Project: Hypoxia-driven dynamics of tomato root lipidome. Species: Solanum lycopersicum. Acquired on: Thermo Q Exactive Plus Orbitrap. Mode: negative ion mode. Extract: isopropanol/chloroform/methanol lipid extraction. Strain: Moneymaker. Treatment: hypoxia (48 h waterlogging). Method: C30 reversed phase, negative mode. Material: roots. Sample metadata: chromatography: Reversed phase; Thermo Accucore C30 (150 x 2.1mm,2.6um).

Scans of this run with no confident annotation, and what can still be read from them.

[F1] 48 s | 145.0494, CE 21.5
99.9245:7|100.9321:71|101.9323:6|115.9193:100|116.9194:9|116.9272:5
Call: Reads as inorganic or metal-containing ion. The spectrum may be mixed.

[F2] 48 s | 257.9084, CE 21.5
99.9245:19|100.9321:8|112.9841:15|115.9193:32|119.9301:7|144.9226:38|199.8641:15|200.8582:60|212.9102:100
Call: Reads as inorganic or metal-containing ion.

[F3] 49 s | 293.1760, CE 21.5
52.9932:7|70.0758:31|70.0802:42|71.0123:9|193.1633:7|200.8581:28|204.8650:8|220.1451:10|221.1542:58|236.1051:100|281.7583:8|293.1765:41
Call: Ion C17H25O4-, likely [M-H]- of C17H26O4; structure open. This scan alone may not settle the call.
Fragment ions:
293.1765 C17H25O4- precursor
236.1051 C13H16O4-•
221.1542 C14H21O2- loss of C3H4O2

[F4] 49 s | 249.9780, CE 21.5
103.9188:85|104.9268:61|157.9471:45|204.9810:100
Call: Reads as inorganic or metal-containing ion.

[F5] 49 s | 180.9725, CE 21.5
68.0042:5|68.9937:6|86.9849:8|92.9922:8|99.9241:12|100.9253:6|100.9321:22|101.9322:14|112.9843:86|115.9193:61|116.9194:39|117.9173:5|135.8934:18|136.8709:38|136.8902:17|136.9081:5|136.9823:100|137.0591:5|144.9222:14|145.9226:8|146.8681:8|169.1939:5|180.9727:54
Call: Reads as inorganic or metal-containing ion.

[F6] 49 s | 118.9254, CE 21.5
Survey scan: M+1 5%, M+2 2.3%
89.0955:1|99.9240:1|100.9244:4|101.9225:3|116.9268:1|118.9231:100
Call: Reads as inorganic or metal-containing ion.

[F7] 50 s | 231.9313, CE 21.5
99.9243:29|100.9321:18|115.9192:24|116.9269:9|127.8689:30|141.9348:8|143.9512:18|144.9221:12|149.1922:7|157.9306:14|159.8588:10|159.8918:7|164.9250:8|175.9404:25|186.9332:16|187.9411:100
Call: Reads as inorganic or metal-containing ion.

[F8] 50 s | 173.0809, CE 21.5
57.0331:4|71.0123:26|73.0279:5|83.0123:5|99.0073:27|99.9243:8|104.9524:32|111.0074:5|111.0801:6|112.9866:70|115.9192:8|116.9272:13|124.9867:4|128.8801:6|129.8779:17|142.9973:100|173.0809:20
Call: Reads as inorganic or metal-containing ion. This scan alone may not settle the call. The spectrum may be mixed.
